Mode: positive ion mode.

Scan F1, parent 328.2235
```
(69.0703,2)
(70.0654,13) "C4H8N+"
(72.0811,20) "C4H10N+"
(86.0966,97) "C5H12N+"
(104.0709,8) "C4H10NO2+"
(116.0706,100) "C5H10NO2+"
(185.1650,61) "C10H21N2O+"
(197.1292,5) "C10H17N2O2+"
(213.1595,22) "C11H21N2O2+"
(215.1390,4) "C10H19N2O3+"
```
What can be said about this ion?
Tentatively Leu-Val-Pro, CC(C)CC(N)C(=O)NC(C(=O)N1CCCC1C(=O)O)C(C)C or a related isomer (C16H29N3O4, [M+H]+). Class: Carboxylic acids and derivatives. Estimated probability 0.52. RT = 1.8 min.
Possible structures for C16H29N3O4 [M+H]+ (probability): Ile-Val-Pro, CCC(C)C(N)C(=O)NC(C(=O)N1CCCC1C(=O)O)C(C)C (0.10); Val-Ile-Pro, CCC(C)C(NC(=O)C(N)C(C)C)C(=O)N1CCCC1C(=O)O (0.08); Leu-Val-Pro, CC(C)CC(N)C(=O)NC(C(=O)N1CCCC1C(=O)O)C(C)C (0.06); Val-Leu-Pro, CC(C)CC(NC(=O)C(N)C(C)C)C(=O)N1CCCC1C(=O)O (0.04); none of these (0.72)

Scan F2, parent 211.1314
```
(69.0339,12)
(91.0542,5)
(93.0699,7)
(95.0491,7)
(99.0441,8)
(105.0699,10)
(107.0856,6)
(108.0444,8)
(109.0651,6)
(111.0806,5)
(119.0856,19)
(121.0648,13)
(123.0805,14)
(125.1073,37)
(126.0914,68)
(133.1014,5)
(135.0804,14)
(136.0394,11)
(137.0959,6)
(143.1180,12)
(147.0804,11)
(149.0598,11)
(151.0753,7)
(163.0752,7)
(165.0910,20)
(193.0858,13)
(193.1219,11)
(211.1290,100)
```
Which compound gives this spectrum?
Neutral losses: H2O to 193.1219. Low-mass fragments fit 165.0910 C10H13O2+, 151.0753 C9H11O2+, 143.1180 C7H15N2O+, 137.0959 C9H13O+, 135.0804 C9H11O+, 123.0805 C8H11O+, 121.0648 C8H9O+, 119.0856 C9H11+, 111.0806 C7H11O+, 109.0651 C7H9O+, 107.0856 C8H11+, 105.0699 C8H9+, 99.0441 C5H7O2+, 95.0491 C6H7O+, 93.0699 C7H9+, 91.0542 C7H7+, 69.0339 C4H5O+. Formula: undetermined. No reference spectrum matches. RT = 1.8 min

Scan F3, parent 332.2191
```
(56.0499,3)
(72.0811,13) "C4H10N+"
(74.0603,9) "C3H8NO+"
(75.0555,2)
(84.0445,5) "C4H6NO+"
(86.0965,15) "C5H12N+"
(101.0710,15) "C4H9N2O+"
(128.1070,8) "C7H14NO+"
(129.1022,5) "C6H13N2O+"
(132.1019,3)
(143.1178,10) "C7H15N2O+"
(144.0656,7) "C6H10NO3+"
(162.0762,10) "C6H12NO4+"
(173.1285,100)
(187.1445,2)
(201.1234,37) "C9H17N2O3+"
(231.1704,3)
```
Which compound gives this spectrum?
C15H30N3O5+; most likely C15H29N3O5 as [M+H]+. No structure assigned. Estimated probability 0.97. RT = 1.9 min.
Possible structures for C15H29N3O5 [M+H]+ (probability): Thr-Val-Leu, CC(C)CC(NC(=O)C(NC(=O)C(N)C(C)O)C(C)C)C(=O)O (0.21); Thr-Val-Ile, CCC(C)C(NC(=O)C(NC(=O)C(N)C(C)O)C(C)C)C(=O)O (0.09); none of these (0.70)

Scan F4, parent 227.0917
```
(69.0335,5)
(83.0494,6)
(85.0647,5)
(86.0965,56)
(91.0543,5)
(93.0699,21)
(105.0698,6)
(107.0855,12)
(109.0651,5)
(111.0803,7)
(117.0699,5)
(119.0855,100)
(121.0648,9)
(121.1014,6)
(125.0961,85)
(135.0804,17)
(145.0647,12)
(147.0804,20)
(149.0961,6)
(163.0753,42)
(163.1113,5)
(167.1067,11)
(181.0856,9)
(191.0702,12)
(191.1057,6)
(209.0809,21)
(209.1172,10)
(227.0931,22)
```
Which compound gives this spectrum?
Neutral losses: H2O to 209.0809, 2 H2O to 191.0702, CH2O2 + H2O to 163.0753. Low-mass fragments fit 167.1067 C10H15O2+, 149.0961 C10H13O+, 135.0804 C9H11O+, 125.0961 C8H13O+, 121.0648 C8H9O+, 119.0855 C9H11+, 117.0699 C9H9+, 111.0803 C7H11O+, 109.0651 C7H9O+, 107.0855 C8H11+, 105.0698 C8H9+, 93.0699 C7H9+, 85.0647 C5H9O+, 83.0494 C5H7O+, 69.0335 C4H5O+. Formula: undetermined. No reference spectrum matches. RT = 1.8 min

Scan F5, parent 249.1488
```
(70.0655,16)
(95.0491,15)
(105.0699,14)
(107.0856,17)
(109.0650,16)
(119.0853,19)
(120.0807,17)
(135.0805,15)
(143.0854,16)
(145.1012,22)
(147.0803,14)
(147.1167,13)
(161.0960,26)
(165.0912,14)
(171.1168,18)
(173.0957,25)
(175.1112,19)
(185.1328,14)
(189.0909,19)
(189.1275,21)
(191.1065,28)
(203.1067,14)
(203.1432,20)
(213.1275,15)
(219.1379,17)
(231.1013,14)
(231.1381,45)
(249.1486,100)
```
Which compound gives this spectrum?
Neutral losses: H2O to 231.1381, CH2O to 219.1379, CH2O2 to 203.1432, C2H4O2 to 189.1275. Low-mass fragments fit 173.0957 C12H13O+, 171.1168 C13H15+, 165.0912 C10H13O2+, 143.0854 C11H11+, 135.0805 C9H11O+, 119.0853 C9H11+, 109.0650 C7H9O+, 107.0856 C8H11+, 105.0699 C8H9+, 95.0491 C6H7O+, 70.0655 C4H8N+. Formula: undetermined. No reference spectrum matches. RT = 1.7 min

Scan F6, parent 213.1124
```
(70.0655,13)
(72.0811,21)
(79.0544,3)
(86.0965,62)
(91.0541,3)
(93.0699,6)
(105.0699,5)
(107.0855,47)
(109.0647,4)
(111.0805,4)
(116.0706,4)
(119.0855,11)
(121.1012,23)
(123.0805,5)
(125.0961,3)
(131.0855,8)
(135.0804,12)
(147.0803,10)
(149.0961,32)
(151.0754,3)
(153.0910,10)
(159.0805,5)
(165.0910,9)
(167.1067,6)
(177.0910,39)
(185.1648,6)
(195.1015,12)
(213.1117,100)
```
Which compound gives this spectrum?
Neutral losses: H2O to 195.1015, 2 H2O to 177.0910, C2H4O2 to 153.0910, CH2O2 + H2O to 149.0961. Low-mass fragments fit 167.1067 C10H15O2+, 165.0910 C10H13O2+, 153.0910 C9H13O2+, 151.0754 C9H11O2+, 149.0961 C10H13O+, 135.0804 C9H11O+, 125.0961 C8H13O+, 123.0805 C8H11O+, 119.0855 C9H11+, 111.0805 C7H11O+, 109.0647 C7H9O+, 107.0855 C8H11+, 105.0699 C8H9+, 93.0699 C7H9+, 72.0811 C4H10N+, 70.0655 C4H8N+. Formula: undetermined. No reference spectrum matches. RT = 2.0 min

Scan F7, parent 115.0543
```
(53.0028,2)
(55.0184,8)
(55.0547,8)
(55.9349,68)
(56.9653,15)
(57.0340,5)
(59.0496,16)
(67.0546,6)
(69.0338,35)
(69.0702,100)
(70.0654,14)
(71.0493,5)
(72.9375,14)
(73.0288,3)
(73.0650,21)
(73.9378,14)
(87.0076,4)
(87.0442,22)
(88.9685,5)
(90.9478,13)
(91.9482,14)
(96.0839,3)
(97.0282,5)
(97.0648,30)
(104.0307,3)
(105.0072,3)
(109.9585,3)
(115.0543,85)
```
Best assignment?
Reads as inorganic or metal-containing ion. This scan alone may not settle the call. Estimated probability 0.78. RT = 2.0 min

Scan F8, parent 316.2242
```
(55.0548,3)
(70.0656,7) "C4H8N+"
(72.0811,100) "C4H10N+"
(86.0966,25) "C5H12N+"
(116.0706,16) "C5H10NO2+"
(118.0864,2)
(171.1492,64) "C9H19N2O+"
(173.1285,12)
(199.1440,25) "C10H19N2O2+"
(199.1804,8) "C11H23N2O+"
(216.1230,4)
(217.1547,8) "C10H21N2O3+ (C5H9NO lost)"
(227.1757,3)
```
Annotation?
[M+H]+ of C15H29N3O4; probably CC(C)C(N)C(=O)NC(C(=O)NC(C(=O)O)C(C)C)C(C)C or a near isomer. Class: Polypeptides. Estimated probability 0.71. RT = 1.7 min.
Possible structures for C15H29N3O4 [M+H]+ (probability): CC(C)C(N)C(=O)NC(C(=O)NC(C(=O)O)C(C)C)C(C)C (0.71); none of these (0.29)

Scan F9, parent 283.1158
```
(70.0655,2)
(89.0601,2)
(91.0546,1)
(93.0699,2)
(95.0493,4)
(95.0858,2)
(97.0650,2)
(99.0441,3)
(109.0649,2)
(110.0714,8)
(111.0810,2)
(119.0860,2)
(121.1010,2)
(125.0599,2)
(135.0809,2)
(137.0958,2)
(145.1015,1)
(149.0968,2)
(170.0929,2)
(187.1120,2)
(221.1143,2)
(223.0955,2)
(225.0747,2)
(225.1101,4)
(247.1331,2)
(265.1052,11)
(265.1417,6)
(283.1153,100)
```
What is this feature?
Neutral losses: H2O to 265.1052, C2H4O2 to 223.0955. Low-mass fragments fit 170.0929 C7H12N3O2+, 137.0958 C9H13O+, 125.0599 C7H9O2+, 119.0860 C9H11+, 110.0714 C5H8N3+, 109.0649 C7H9O+, 99.0441 C5H7O2+, 97.0650 C6H9O+, 95.0858 C7H11+, 95.0493 C6H7O+, 93.0699 C7H9+, 91.0546 C7H7+, 89.0601 C4H9O2+, 70.0655 C4H8N+. Formula: undetermined. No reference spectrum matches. RT = 1.7 min

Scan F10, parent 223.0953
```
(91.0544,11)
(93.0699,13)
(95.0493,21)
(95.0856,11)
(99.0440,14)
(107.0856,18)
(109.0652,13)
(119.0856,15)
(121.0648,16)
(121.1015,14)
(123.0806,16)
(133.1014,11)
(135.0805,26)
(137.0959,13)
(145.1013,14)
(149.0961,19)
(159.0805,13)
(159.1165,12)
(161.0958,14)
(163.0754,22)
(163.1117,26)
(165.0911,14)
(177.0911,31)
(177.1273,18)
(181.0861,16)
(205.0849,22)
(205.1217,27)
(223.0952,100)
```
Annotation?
Neutral losses: H2O to 205.0849, C2H2O3 to 149.0961, C3H2O3 to 137.0959. Low-mass fragments fit 165.0911 C10H13O2+, 163.1117 C11H15O+, 161.0958 C11H13O+, 149.0961 C10H13O+, 137.0959 C9H13O+, 135.0805 C9H11O+, 123.0806 C8H11O+, 121.0648 C8H9O+, 119.0856 C9H11+, 109.0652 C7H9O+, 107.0856 C8H11+, 99.0440 C5H7O2+, 95.0856 C7H11+, 95.0493 C6H7O+, 93.0699 C7H9+, 91.0544 C7H7+. Formula: undetermined. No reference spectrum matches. RT = 1.8 min

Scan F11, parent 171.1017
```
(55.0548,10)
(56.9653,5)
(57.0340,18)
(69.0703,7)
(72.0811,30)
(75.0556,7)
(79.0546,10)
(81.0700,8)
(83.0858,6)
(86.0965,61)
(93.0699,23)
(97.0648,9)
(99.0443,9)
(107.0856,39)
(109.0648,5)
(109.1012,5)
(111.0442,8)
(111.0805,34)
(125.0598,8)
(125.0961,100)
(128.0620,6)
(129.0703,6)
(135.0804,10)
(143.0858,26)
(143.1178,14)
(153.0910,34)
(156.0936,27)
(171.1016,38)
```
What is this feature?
Neutral losses: H2O to 153.0910, CH2O2 to 125.0961, C2H4O2 to 111.0805, CH2O2 + H2O to 107.0856. Low-mass fragments fit 153.0910 C9H13O2+, 125.0961 C8H13O+, 125.0598 C7H9O2+, 111.0805 C7H11O+, 111.0442 C6H7O2+, 109.0648 C7H9O+, 107.0856 C8H11+, 99.0443 C5H7O2+, 97.0648 C6H9O+, 93.0699 C7H9+, 83.0858 C6H11+, 81.0700 C6H9+, 79.0546 C6H7+, 69.0703 C5H9+. Formula: undetermined. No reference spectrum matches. RT = 1.9 min

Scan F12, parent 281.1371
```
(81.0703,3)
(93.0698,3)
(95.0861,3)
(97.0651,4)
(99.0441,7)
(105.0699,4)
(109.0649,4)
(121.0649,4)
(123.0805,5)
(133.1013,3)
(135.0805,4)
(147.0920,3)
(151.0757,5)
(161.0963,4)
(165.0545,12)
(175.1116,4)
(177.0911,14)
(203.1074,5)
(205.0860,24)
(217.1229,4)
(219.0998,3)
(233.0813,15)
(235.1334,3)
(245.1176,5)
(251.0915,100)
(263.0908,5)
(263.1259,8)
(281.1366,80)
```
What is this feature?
Low-mass fragments fit 151.0757 C9H11O2+, 123.0805 C8H11O+, 99.0441 C5H7O2+. Formula: undetermined. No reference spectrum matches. RT = 1.7 min

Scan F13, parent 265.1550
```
(72.0810,5) "C4H10N+"
(84.0445,5) "C4H6NO+"
(91.0543,6) "C7H7+"
(120.0808,100) "C8H10N+"
(129.0655,4) "C5H9N2O2+"
(130.0499,23) "C5H8NO3+"
(136.0756,5) "C8H10NO+"
(147.0763,3)
(205.1224,3)
(219.1489,2)
(247.1318,3)
```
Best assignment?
Tentatively Phenylalanylvaline, CC(C)C(NC(=O)C(N)Cc1ccccc1)C(=O)O or a related isomer (C14H20N2O3, [M+H]+). Class: Carboxylic acids and derivatives. Estimated probability 0.61. RT = 1.8 min.
Possible structures for C14H20N2O3 [M+H]+ (probability): Phenylalanylvaline, CC(C)C(NC(=O)C(N)Cc1ccccc1)C(=O)O (0.61); none of these (0.39)

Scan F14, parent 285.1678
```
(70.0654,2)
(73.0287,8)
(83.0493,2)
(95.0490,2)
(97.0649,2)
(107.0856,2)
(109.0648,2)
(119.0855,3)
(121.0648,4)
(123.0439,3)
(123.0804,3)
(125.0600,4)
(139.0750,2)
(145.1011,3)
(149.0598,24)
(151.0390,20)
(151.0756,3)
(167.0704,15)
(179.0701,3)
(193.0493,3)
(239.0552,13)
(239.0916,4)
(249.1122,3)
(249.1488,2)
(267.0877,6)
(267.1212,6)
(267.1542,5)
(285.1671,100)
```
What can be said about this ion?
Low-mass fragments fit 123.0804 C8H11O+, 123.0439 C7H7O2+, 121.0648 C8H9O+, 119.0855 C9H11+, 109.0648 C7H9O+, 107.0856 C8H11+, 97.0649 C6H9O+, 95.0490 C6H7O+, 83.0493 C5H7O+, 73.0287 C3H5O2+, 70.0654 C4H8N+. Formula: undetermined. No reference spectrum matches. RT = 2.0 min

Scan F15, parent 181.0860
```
(71.0495,16) "C4H7O+"
(79.0544,14) "C6H7+"
(81.0701,12) "C6H9+"
(83.0494,13) "C5H7O+ (C5H6O2 lost)"
(91.0543,11) "C7H7+ (C3H6O3 lost)"
(93.0700,53) "C7H9+ (C3H4O3 lost)"
(95.0492,25) "C6H7O+ (C4H6O2 lost)"
(95.0856,11) "C7H11+ (C3H2O3 lost)"
(97.0648,18) "C6H9O+ (C4H4O2 lost)"
(99.0441,14) "C5H7O2+ (C5H6O lost)"
(105.0699,14) "C8H9+ (C2H4O3 lost)"
(107.0856,50) "C8H11+ (C2H2O3 lost)"
(109.0648,19) "C7H9O+ (C3H4O2 lost)"
(111.0804,10) "C7H11O+ (C3H2O2 lost)"
(117.0699,11) "C9H9+ (CH2O2 + H2O lost)"
(119.0856,13) "C9H11+ (CH2O3 lost)"
(121.0649,24) "C8H9O+ (C2H4O2 lost)"
(121.1012,99)
(123.0804,14) "C8H11O+ (C2H2O2 lost)"
(135.0804,65) "C9H11O+ (CH2O2 lost)"
(135.1168,36)
(137.0961,11) "C9H13O+ (CO2 lost)"
(139.0754,16) "C8H11O2+ (C2H2O lost)"
(145.1012,92)
(153.0911,15) "C9H13O2+ (CO lost)"
(163.0757,23) "C10H11O2+ (H2O lost)"
(163.1118,100)
(181.0862,48) "precursor"
```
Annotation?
The ion is C10H13O3+. Estimated probability 1.00. RT = 1.9 min

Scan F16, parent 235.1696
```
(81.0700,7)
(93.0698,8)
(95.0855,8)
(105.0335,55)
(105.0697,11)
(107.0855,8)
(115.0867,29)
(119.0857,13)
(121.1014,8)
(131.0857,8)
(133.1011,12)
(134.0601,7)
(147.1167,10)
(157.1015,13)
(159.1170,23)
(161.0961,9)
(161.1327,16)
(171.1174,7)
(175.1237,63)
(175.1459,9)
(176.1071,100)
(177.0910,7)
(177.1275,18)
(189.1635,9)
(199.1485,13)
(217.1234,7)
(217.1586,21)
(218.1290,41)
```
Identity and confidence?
C15H23O2+; most likely C15H22O2 as [M+H]+. No structure assigned. RT = 1.7 min

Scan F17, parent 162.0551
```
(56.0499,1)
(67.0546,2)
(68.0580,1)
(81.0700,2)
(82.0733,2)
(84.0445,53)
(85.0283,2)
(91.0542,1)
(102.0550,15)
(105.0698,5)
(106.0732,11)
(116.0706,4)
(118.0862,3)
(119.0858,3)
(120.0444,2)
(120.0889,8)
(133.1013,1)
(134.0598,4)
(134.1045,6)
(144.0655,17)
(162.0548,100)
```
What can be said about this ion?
The ion is C9H8NO2+. RT = 2.0 min

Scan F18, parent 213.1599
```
(69.0703,4)
(70.0655,19) "C4H8N+"
(72.0811,30) "C4H10N+"
(86.0965,100) "C5H12N+"
(91.0542,3)
(93.0699,7) "C7H9+"
(105.0699,6) "C8H9+"
(107.0856,56) "C8H11+"
(109.0649,4) "C7H9O+"
(111.0805,9) "C7H11O+"
(116.0705,5) "C5H10NO2+ (C6H11N lost)"
(119.0856,10) "C9H11+ (C2H10N2O2 lost)"
(121.1012,27)
(123.0805,6) "C8H11O+ (C3H10N2O lost)"
(125.0960,4)
(131.0855,9)
(133.1012,3)
(135.0804,13) "C9H11O+ (C2H10N2O lost)"
(147.0805,11)
(149.0962,35) "C10H13O+ (CH8N2O lost)"
(151.0752,3)
(153.0910,12) "C9H13O2+ (C2H8N2 lost)"
(159.0805,5)
(165.0910,8)
(167.1066,8) "C10H15O2+ (CH6N2 lost)"
(177.0911,40)
(185.1647,8) "C10H21N2O+ (CO lost)"
(195.1015,15)
```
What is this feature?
Ion formula probably C11H21N2O2+. Class: Carboxylic acids and derivatives. Estimated probability 0.53. RT = 1.9 min

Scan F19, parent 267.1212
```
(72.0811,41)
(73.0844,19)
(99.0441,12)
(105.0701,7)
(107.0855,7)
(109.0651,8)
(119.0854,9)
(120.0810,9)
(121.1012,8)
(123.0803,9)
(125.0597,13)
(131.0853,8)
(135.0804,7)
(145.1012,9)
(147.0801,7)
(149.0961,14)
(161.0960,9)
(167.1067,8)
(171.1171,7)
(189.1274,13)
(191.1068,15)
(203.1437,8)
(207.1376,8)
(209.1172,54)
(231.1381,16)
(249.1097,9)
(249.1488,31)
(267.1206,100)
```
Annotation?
Neutral losses: H2O to 249.1097. Low-mass fragments fit 167.1067 C10H15O2+, 149.0961 C10H13O+, 147.0801 C10H11O+, 135.0804 C9H11O+, 125.0597 C7H9O2+, 123.0803 C8H11O+, 120.0810 C8H10N+, 119.0854 C9H11+, 109.0651 C7H9O+, 107.0855 C8H11+, 105.0701 C8H9+, 99.0441 C5H7O2+, 72.0811 C4H10N+. Formula: undetermined. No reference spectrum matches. RT = 1.9 min

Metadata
Source given for the study: environmental samples
Instrument: Q Exactive
Sample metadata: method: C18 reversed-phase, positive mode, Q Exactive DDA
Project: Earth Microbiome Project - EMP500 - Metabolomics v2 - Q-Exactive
